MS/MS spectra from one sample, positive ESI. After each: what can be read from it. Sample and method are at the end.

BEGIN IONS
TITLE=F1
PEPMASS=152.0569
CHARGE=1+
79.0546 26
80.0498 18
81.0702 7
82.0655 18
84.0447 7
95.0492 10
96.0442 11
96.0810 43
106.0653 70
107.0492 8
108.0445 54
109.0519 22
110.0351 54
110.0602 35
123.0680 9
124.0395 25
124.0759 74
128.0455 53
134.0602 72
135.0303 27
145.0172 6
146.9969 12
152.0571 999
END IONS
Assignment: Ion formula C5H6N5O+; adduct and structure open. Retention 3.1 min.

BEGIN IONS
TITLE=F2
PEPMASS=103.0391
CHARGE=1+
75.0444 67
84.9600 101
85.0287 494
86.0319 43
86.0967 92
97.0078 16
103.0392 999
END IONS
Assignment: Precursor loses H2O to 85.0287, CO to 75.0444. Fragments with one fitting formula: 85.0287 C4H5O2+, 75.0444 C3H7O2+. Retention 3.2 min.

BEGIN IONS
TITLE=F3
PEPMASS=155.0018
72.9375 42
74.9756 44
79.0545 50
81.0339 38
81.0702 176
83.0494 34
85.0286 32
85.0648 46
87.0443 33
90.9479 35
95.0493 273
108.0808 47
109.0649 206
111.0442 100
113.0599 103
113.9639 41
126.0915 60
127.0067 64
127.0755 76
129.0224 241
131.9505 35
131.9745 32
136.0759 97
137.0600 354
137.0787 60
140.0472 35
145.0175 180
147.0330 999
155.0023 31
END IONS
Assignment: No annotation. Retention 3.3 min.

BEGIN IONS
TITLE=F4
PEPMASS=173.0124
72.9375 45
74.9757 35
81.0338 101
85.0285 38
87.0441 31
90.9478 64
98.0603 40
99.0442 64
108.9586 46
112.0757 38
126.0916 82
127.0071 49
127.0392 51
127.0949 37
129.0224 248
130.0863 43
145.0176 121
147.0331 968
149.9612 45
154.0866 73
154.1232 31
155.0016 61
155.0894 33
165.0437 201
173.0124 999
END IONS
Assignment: Reads as calcium adduct ion (CaC5H9O4+). Estimated probability 0.59. Retention 3.4 min.

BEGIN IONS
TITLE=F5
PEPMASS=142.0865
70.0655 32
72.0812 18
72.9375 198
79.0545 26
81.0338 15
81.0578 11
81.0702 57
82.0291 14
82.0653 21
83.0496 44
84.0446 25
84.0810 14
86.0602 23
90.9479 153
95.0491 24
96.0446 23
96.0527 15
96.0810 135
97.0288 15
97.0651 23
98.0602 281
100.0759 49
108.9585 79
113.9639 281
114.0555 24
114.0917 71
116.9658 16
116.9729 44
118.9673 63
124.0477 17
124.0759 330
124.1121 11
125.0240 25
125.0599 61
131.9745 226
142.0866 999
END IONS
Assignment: Ion formula C7H12NO2+; adduct and structure open. Retention 3.4 min.

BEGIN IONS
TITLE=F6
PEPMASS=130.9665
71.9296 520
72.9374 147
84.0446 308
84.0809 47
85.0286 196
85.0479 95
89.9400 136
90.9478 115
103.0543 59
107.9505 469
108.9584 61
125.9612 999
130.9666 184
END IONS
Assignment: Reads as inorganic or metal-containing ion. Estimated probability 0.80. Retention 3.5 min.

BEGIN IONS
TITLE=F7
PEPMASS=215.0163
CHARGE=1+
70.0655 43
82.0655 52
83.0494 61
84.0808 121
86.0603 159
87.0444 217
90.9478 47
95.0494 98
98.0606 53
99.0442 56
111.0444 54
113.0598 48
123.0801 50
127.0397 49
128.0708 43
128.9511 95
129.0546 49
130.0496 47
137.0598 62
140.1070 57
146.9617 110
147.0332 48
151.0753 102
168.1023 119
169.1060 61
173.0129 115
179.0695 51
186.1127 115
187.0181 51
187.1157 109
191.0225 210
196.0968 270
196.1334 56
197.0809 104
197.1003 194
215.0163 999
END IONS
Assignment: Reads as inorganic or metal-containing ion. A better scan would help confirm this. Estimated probability 0.78. Retention 3.5 min.

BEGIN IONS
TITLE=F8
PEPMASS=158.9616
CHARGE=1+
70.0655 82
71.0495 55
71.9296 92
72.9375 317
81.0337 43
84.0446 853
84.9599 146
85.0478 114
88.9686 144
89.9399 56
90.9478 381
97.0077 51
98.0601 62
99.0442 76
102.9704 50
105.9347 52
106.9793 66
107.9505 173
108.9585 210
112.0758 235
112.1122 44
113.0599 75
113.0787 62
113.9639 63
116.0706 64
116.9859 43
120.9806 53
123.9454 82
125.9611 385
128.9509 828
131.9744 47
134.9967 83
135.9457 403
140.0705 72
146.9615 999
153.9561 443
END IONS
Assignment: Reads as inorganic or metal-containing ion. Estimated probability 0.80. Retention 3.6 min.

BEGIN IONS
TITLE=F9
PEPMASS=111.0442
83.0494 999 C5H7O+ (CO lost)
93.0336 45 C6H5O+ (H2O lost)
93.0699 36
111.0442 965 C6H7O2+ (precursor)
END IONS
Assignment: C6H7O2+; most likely C6H6O2 as [M+H]+. No structure assigned. Estimated probability 0.82. Retention 3.6 min.
Candidates for C6H6O2 [M+H]+, with the chance of each: Hydroquinone, Oc1ccc(O)cc1 9%; Resorcinol, Oc1cccc(O)c1 6%; Catechol, Oc1ccccc1O 6%; 5-Methylfurfural, Cc1ccc(C=O)o1 4%; not listed 75%

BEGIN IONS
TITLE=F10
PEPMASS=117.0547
71.0495 999 C4H7O+ (CH2O2 lost)
72.9375 60
73.0288 402 C3H5O2+ (C2H4O lost)
75.9358 44
76.9333 80
81.0338 182 C5H5O+ (2 H2O lost)
87.0442 44 C4H7O2+ (CH2O lost)
90.9478 70
93.9461 37
94.9437 105
97.0077 44
98.9755 48
98.9842 90
99.0442 743 C5H7O2+ (H2O lost)
111.9568 42
112.9544 43
115.0544 131
117.0549 352 C5H9O3+ (precursor)
END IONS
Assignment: C5H9O3+; most likely C5H8O3 as [M+H]+. No structure assigned. Estimated probability 0.73. Retention 3.7 min.

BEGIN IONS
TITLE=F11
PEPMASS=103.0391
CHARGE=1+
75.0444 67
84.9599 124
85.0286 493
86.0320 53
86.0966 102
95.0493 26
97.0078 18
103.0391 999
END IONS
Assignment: Precursor loses H2O to 85.0286, CO to 75.0444. Fragments with one fitting formula: 85.0286 C4H5O2+, 75.0444 C3H7O2+. Retention 3.7 min.

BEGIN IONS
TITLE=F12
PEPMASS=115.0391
73.0288 21
74.9379 34
87.0079 104 C3H3O3+ (C2H4 lost)
87.0443 581 C4H7O2+ (CO lost)
88.9686 34
92.9483 27
97.0285 57 C5H5O2+ (H2O lost)
115.0392 999 C5H7O3+ (precursor)
END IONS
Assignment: C5H7O3+; most likely C5H6O3 as [M+H]+. No structure assigned. Estimated probability 0.89. Retention 3.9 min.
Candidates for C5H6O3 [M+H]+, with the chance of each: 2,3-dihydro-1,4-dioxepin-5-one, O=C1C=COCCO1 10%; 2H-pyran-4,5-diol, OC1=CCOC=C1O 3%; not listed 87%

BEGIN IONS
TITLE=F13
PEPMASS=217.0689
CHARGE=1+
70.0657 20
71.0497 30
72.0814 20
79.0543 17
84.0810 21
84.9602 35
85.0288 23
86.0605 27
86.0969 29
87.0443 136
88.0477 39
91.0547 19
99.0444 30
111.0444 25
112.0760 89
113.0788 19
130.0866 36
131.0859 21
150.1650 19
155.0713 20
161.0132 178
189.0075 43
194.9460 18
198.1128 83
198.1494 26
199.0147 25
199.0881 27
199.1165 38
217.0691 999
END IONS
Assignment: Fragments with one fitting formula: 131.0859 C10H11+, 112.0760 C6H10NO+, 91.0547 C7H7+, 87.0443 C4H7O2+, 86.0605 C4H8NO+, 79.0543 C6H7+, 71.0497 C4H7O+, 70.0657 C4H8N+. Retention 4.0 min.

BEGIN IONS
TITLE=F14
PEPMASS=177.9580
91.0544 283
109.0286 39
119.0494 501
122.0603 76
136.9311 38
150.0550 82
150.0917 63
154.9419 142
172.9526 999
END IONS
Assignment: No annotation. Retention 4.1 min.

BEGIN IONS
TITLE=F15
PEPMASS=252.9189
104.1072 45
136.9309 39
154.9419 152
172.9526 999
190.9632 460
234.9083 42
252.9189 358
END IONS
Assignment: Reads as inorganic or metal-containing ion. Estimated probability 0.80. Retention 4.1 min.

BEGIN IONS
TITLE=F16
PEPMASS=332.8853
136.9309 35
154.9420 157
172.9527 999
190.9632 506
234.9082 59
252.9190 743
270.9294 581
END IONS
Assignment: Reads as inorganic or metal-containing ion. Estimated probability 0.80. Retention 4.1 min.

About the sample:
Sample origin: Solanum lycopersicum
Acquired on: Q Exactive
Preparation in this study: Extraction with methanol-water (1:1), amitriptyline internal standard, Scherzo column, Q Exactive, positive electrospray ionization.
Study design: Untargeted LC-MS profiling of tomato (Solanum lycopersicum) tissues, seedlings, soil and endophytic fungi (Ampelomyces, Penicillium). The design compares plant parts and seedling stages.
This injection: method: Scherzo column, positive ESI, Q Exactive; extract: methanol-water (1:1); material: Placenta
Title: Tomato Endophyte Positive Mode
Tags: Tomato, Endophyte
